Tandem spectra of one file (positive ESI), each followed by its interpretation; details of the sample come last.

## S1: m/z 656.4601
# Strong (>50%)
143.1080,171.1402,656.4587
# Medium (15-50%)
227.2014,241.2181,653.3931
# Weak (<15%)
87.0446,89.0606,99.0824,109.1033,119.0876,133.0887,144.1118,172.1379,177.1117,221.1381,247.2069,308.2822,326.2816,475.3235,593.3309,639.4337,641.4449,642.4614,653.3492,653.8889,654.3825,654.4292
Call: Tentative composition C32H66NO12+. A better scan would help confirm this. RT 6.6 min.

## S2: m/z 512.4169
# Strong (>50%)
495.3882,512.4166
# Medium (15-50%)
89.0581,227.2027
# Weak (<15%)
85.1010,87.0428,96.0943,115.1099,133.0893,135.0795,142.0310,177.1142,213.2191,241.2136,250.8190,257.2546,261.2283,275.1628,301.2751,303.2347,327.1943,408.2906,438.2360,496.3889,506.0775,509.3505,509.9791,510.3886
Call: Tentative composition C26H58NO8+. A better scan would help confirm this. RT 6.6 min.

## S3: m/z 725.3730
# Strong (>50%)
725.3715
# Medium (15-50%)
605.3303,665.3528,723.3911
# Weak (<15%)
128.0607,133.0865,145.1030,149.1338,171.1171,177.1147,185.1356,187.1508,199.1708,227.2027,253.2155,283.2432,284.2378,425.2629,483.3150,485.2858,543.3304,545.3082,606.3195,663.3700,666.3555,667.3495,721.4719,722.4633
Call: Tentative composition C35H58NaO14+. A better scan would help confirm this. RT 6.6 min.
Peaks: m/z 725.3715 precursor; m/z 663.3700 C34H56NaO11+; m/z 545.3082 C29H46NaO8+; m/z 485.2858 C27H42NaO6+; m/z 483.3150 C23H47O10+; m/z 425.2629 C25H38NaO4+; m/z 283.2432 C21H31+; m/z 253.2155 C16H29O2+; m/z 171.1171 C13H15+

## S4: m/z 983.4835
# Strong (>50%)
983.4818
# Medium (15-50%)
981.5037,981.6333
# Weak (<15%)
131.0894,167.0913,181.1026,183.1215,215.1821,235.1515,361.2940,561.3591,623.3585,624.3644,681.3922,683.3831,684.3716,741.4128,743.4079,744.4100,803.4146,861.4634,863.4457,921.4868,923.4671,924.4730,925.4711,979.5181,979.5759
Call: Composition C47H76NaO20+; not identified further. A better scan would help confirm this. RT 6.6 min.
Peaks: m/z 983.4818 precursor; m/z 924.4730 C47H72O18+•; m/z 923.4671 C47H71O18+; m/z 863.4457 C45H67O16+; m/z 803.4146 C41H64NaO14+; m/z 743.4079 C34H63O17+; m/z 623.3585 C28H56NaO13+; m/z 361.2940 C20H41O5+; m/z 167.0913 C6H15O5+

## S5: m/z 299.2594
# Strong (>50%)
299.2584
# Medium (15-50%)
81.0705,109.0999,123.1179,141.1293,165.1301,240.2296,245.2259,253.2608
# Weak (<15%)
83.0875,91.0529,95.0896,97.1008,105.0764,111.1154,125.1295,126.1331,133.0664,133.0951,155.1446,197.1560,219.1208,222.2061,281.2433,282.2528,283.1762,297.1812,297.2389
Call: Tentative composition C18H35O3+. RT 6.6 min.

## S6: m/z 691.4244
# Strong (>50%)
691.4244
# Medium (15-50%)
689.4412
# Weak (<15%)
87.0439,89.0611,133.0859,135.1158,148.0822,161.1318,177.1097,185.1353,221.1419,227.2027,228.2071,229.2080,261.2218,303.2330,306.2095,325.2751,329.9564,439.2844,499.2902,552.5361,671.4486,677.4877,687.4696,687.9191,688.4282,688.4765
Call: Tentative composition C33H64NaO13+. This ion alone may not settle the call. RT 6.6 min.

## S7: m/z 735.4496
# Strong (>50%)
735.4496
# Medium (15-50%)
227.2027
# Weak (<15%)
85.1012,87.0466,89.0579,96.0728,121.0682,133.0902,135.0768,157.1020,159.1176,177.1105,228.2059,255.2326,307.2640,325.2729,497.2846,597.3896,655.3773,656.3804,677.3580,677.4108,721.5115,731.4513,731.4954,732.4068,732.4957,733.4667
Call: Tentative composition C35H68NaO14+. This ion alone may not settle the call. RT 6.6 min.

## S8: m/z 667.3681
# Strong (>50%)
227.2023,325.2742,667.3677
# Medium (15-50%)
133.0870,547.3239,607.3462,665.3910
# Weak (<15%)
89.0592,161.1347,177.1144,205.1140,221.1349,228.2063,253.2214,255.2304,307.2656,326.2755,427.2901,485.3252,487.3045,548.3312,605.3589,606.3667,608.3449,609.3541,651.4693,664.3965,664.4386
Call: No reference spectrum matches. No confident formula. Losses from the precursor: C2H4O2 to 607.3462, C6H12O6 to 487.3045. Small ions: 89.0592 C4H9O2+. RT 6.6 min.

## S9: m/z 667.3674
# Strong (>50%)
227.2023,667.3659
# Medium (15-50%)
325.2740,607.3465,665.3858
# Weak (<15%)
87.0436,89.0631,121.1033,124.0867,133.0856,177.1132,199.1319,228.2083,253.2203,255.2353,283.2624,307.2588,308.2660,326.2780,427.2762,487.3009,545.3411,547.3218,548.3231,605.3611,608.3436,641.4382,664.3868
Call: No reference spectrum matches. No confident formula. Losses from the precursor: C2H4O2 to 607.3465, C6H12O6 to 487.3009. Small ions: 87.0436 C4H7O2+. RT 6.7 min.

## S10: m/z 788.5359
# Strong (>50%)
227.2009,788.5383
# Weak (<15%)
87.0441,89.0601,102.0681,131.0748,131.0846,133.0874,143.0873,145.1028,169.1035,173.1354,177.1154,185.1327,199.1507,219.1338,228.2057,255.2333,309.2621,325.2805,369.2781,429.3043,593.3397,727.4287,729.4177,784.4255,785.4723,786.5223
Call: [M+NH4]+ of C38H74O15; a weak lead is CCCCCCCCCCCC(=O)OCCOCCOCCOCCOCCOCCOCCOCCOCCOCCOCCOCCOC(C)=O or something close to it. RT 6.7 min.
Ranked candidates for C38H74O15 [M+NH4]+: CCCCCCCCCCCC(=O)OCCOCCOCCOCCOCCOCCOCCOCCOCCOCCOCCOCCOC(C)=O (0.67); CCCCCCCCCCCC(=O)OCCOCCOCCOCCOCCOCCOCCOCCOCCOCCOCCOCCC(=O)OC (0.04); something else (0.29)
Peaks: m/z 788.5383 precursor; m/z 369.2781 C25H37O2+; m/z 227.2009 C14H27O2+; m/z 131.0846 C10H11+; m/z 89.0601 C4H9O2+; m/z 87.0441 C4H7O2+

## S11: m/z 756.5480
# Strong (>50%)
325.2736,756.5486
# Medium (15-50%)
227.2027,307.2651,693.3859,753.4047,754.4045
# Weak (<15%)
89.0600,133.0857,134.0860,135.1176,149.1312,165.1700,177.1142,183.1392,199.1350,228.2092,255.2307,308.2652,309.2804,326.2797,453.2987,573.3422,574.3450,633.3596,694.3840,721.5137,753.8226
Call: Tentative composition C38H78NO13+. RT 6.7 min.

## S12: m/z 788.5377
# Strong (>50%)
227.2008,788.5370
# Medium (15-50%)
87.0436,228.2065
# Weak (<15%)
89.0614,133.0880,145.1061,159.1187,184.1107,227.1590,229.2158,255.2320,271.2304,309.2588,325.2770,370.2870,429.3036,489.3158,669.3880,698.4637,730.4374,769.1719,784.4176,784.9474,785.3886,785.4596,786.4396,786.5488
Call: [M+NH4]+ of C38H74O15; a weak lead is CCCCCCCCCCCC(=O)OCCOCCOCCOCCOCCOCCOCCOCCOCCOCCOCCOCCOC(C)=O or something close to it. RT 6.7 min.
Ranked candidates for C38H74O15 [M+NH4]+: CCCCCCCCCCCC(=O)OCCOCCOCCOCCOCCOCCOCCOCCOCCOCCOCCOCCOC(C)=O (0.66); CCCCCCCCCCCC(=O)OCCOCCOCCOCCOCCOCCOCCOCCOCCOCCOCCOCCC(=O)OC (0.04); something else (0.30)
Peaks: m/z 788.5370 precursor; m/z 309.2588 C23H33+; m/z 227.2008 C14H27O2+; m/z 87.0436 C4H7O2+

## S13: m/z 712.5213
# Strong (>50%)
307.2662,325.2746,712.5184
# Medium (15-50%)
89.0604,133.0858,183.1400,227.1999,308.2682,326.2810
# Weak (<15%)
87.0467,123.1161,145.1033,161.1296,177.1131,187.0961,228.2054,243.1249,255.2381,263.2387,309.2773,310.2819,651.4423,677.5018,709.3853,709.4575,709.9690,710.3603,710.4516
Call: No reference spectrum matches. No confident formula. Small ions: 123.1161 C9H15+, 89.0604 C4H9O2+. RT 6.7 min.

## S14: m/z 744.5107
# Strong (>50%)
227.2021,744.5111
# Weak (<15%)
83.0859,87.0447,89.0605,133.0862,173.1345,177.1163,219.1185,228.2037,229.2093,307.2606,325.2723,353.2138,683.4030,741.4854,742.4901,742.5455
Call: Composition C36H74NO14+; not identified further. A better scan would help confirm this. RT 6.7 min.

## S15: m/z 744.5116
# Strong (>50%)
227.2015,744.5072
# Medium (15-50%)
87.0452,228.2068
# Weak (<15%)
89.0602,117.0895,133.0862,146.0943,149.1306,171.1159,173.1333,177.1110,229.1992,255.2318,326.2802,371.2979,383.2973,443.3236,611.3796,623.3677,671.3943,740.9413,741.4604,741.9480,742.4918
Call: [M+NH4]+ of C36H70O14; a weak lead is CCCCCCCCCCCC(=O)OCCOCCOCCOCCOCCOCCOCCOCCOCCOCCOCCOC(C)=O or something close to it. Likely class: Fatty Acyls. RT 6.7 min.
Ranked candidates for C36H70O14 [M+NH4]+: CCCCCCCCCCCC(=O)OCCOCCOCCOCCOCCOCCOCCOCCOCCOCCOCCOC(C)=O (0.54); CCCCCCCCCCCC(=O)OCCOCCOCCOCCOCCOCCOCCOCCOCCOCCOCCC(=O)OC (0.04); something else (0.42)
Peaks: m/z 744.5072 precursor; m/z 227.2015 C14H27O2+; m/z 89.0602 C4H9O2+

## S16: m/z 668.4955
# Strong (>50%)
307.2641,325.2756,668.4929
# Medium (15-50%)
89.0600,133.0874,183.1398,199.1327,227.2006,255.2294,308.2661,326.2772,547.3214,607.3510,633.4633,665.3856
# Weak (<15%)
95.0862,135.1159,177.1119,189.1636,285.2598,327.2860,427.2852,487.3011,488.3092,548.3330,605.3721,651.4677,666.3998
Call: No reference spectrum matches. No confident formula. Losses from the precursor: NH3 to 651.4677. Small ions: 135.1159 C10H15+, 95.0862 C7H11+, 89.0600 C4H9O2+. RT 6.7 min.

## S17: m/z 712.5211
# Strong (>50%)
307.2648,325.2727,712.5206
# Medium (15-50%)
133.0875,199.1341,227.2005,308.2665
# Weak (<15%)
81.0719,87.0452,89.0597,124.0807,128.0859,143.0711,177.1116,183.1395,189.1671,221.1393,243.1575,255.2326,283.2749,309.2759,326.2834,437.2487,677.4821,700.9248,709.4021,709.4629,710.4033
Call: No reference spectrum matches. No confident formula. Losses from the precursor: H2O + NH3 to 677.4821. Small ions: 89.0597 C4H9O2+. RT 6.7 min.

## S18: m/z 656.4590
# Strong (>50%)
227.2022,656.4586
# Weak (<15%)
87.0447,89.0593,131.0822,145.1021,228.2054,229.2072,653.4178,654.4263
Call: Composition C32H66NO12+; not identified further. A better scan would help confirm this. RT 6.7 min.

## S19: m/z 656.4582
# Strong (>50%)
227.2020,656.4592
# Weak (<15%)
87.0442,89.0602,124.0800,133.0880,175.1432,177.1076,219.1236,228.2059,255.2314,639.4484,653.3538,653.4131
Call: Composition C32H66NO12+; not identified further. A better scan would help confirm this. RT 6.7 min.

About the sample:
Species: Homo sapiens
MS platform: maXis impact HD
This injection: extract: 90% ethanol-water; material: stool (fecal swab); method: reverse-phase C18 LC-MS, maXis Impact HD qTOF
Title: American Gut Phase 1 - Metabolomics
MassIVE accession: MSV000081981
